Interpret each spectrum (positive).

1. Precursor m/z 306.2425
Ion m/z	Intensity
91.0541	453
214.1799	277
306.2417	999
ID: Likely formula C19H32NO2 ([M]+, ion C19H32NO2+). Eluted at 3.3 min.
Ranked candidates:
  C[N+](C)(CCCCCCCCCC(=O)O)Cc1ccccc1 as [M]+ (in silico) (0.16)
  O=C(O)CCCCCCCCCCCNCc1ccccc1 as [M+H]+ (in silico) (0.03)
  not listed (0.81)

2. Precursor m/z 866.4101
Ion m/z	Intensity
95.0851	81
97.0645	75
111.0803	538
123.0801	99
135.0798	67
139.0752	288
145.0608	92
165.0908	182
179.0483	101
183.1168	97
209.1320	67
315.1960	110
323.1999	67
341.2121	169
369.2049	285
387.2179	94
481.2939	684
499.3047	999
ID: Ion formula probably C42H64N3O14S+. Eluted at 3.4 min.
Ranked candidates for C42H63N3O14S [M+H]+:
  CC(=O)OC(C)(C)C(CC(=O)C(C)(O)C1C(O)CC2(C)C3CC=C4C(CC(O)C(=O)C4(C)C)C3(C)C(=O)CC12C)SCC(NC(=O)CCC(N)C(=O)O)C(=O)NCC(=O)O (in silico) (0.15)
  not listed (0.85)

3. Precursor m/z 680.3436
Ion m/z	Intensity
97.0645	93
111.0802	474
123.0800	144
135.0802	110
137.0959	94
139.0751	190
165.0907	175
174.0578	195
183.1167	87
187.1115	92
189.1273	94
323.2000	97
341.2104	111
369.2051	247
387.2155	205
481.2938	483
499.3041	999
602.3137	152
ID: Ion formula probably C35H54NO10S+. This ion alone may not settle the call. Eluted at 3.4 min.

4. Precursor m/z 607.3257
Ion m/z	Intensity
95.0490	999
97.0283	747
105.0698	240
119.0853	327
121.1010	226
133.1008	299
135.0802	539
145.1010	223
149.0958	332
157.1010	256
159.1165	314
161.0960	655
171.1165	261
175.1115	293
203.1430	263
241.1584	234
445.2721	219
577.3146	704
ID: Losses from the precursor: CH2O to 577.3146, C6H10O5 to 445.2721. Ion formula probably C36H47O8+. This ion alone may not settle the call. Eluted at 3.5 min.

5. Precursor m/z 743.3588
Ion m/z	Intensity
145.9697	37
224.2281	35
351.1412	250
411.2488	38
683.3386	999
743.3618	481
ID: Losses from the precursor: C2H4O2 to 683.3386. [M+Na]+ of C38H56O13; a weak lead is Cucurbitacin B 2-O-beta-D-glucoside, CC(=O)OC(C)(C)C=CC(=O)C(C)(O)C1C(O)CC2(C)C3CC=C4C(CC(OC5OC(CO)C(O)C(O)C5O)C(=O)C4(C)C)C3(C)C(=O)CC12C or something close to it. Class: Steroids and steroid derivatives. This scan alone may not settle the call. Eluted at 3.6 min.
Ranked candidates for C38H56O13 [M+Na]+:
  Cucurbitacin B 2-O-beta-D-glucoside, CC(=O)OC(C)(C)C=CC(=O)C(C)(O)C1C(O)CC2(C)C3CC=C4C(CC(OC5OC(CO)C(O)C(O)C5O)C(=O)C4(C)C)C3(C)C(=O)CC12C (0.13)
  CC(=O)OC(C)(C)C=CC(=O)C(C)(O)C1C(OC2OC(CO)C(O)C(O)C2O)CC2(C)C3CC=C4C(CC(O)C(=O)C4(C)C)C3(C)C(=O)CC12C (0.03)
  not listed (0.84)

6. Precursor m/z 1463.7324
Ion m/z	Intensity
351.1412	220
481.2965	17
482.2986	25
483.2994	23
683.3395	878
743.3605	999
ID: Ion formula probably C76H112NaO26+. Some main peaks are unassigned, so the spectrum may be mixed. Eluted at 3.7 min.

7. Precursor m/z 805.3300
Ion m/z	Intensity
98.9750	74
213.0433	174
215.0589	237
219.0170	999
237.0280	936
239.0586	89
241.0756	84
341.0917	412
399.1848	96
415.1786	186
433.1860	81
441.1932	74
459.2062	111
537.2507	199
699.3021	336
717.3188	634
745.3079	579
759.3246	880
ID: Losses from the precursor: CH2O2 to 759.3246, C2H4O2 to 745.3079. Eluted at 3.7 min.

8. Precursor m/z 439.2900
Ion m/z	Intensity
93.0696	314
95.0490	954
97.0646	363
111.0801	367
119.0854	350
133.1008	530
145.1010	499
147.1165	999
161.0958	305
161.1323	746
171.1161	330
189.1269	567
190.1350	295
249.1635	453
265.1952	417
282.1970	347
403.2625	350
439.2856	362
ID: Low-mass fragments fit 161.1323 C12H17+, 147.1165 C11H15+, 145.1010 C11H13+, 133.1008 C10H13+, 95.0490 C6H7O+. Eluted at 3.7 min.

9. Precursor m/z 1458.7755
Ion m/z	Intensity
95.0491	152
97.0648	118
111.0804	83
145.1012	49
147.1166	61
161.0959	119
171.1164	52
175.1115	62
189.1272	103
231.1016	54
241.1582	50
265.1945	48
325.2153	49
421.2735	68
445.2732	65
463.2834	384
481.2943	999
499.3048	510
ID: [2M+NH4]+ of C38H56O13; a weak lead is Cucurbitacin B 2-O-beta-D-glucoside, CC(=O)OC(C)(C)C=CC(=O)C(C)(O)C1C(O)CC2(C)C3CC=C4C(CC(OC5OC(CO)C(O)C(O)C5O)C(=O)C4(C)C)C3(C)C(=O)CC12C or something close to it. Class: Steroids and steroid derivatives. This ion alone may not settle the call. Eluted at 3.7 min.

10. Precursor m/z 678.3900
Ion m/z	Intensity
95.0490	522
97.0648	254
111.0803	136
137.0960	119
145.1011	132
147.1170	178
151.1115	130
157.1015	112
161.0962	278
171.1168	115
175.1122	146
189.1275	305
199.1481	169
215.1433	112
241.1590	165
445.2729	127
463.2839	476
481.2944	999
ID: Low-mass fragments fit 147.1170 C11H15+, 145.1011 C11H13+, 111.0803 C7H11O+, 97.0648 C6H9O+, 95.0490 C6H7O+. Formula candidates: C42H52N3O5+ 0.09. Eluted at 3.7 min.

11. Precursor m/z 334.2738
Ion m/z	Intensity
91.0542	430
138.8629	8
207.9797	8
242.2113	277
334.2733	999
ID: [M]+ of C21H36NO2; a weak lead is benzyl-(2-decoxy-2-oxoethyl)-dimethylazanium, CCCCCCCCCCOC(=O)C[N+](C)(C)Cc1ccccc1 or something close to it. Eluted at 3.9 min.
Ranked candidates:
  benzyl-(2-decoxy-2-oxoethyl)-dimethylazanium, CCCCCCCCCCOC(=O)C[N+](C)(C)Cc1ccccc1 as [M]+ (0.38)
  benzyl-dimethyl-(3-nonoxy-3-oxopropyl)azanium, CCCCCCCCCOC(=O)CC[N+](C)(C)Cc1ccccc1 as [M]+ (0.09)
  benzyl N-tridecylcarbamate, CCCCCCCCCCCCCNC(=O)OCc1ccccc1 as [M+H]+ (0.09)
  not listed (0.44)

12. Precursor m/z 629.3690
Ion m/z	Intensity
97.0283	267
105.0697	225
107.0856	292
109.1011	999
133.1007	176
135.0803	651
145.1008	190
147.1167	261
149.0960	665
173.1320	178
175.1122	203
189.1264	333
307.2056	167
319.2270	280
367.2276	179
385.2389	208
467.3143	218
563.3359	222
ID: Losses from the precursor: C6H10O5 to 467.3143. Ion formula probably C36H53O9+. Eluted at 3.9 min.

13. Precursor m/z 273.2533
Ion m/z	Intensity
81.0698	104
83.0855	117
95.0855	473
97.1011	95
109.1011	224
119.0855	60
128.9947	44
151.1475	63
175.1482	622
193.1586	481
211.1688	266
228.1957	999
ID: Losses from the precursor: C2H7N to 228.1957. Low-mass fragments fit 109.1011 C8H13+, 97.1011 C7H13+, 95.0855 C7H11+, 83.0855 C6H11+, 81.0698 C6H9+. Formula candidates: C15H33N2O2+ 0.16. Eluted at 4.1 min.

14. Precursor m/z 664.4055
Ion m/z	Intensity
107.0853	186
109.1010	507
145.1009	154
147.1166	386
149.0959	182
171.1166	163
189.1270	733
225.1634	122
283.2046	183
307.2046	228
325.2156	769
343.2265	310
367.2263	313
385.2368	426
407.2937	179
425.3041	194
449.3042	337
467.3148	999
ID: Likely formula C36H54O10 ([M+NH4]+, ion C36H58NO10+). Class: Steroids and steroid derivatives. Eluted at 4.2 min.
Ranked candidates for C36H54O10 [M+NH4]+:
  CC(C)=CC1CC(C)(O)C2C(CC3(C)C4CC=C5C(CC(OC6OC(CO)C(O)C(O)C6O)C(=O)C5(C)C)C4(C)C(=O)CC23C)O1 (in silico) (0.12)
  not listed (0.88)

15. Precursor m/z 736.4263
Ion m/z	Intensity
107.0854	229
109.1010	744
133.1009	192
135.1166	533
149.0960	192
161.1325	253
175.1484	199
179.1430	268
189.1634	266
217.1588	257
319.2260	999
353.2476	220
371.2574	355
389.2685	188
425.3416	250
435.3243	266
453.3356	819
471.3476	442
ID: Likely formula C39H58O12 ([M+NH4]+, ion C39H62NO12+). Eluted at 4.2 min.

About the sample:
Organism: Cucumis melo
Instrument: Q Exactive
Sample: genotype: FZB42 bmyA mutant; material: root, middle section; time: 5 days; treatment: Bacillus velezensis FZB42
Project: bacterized roots
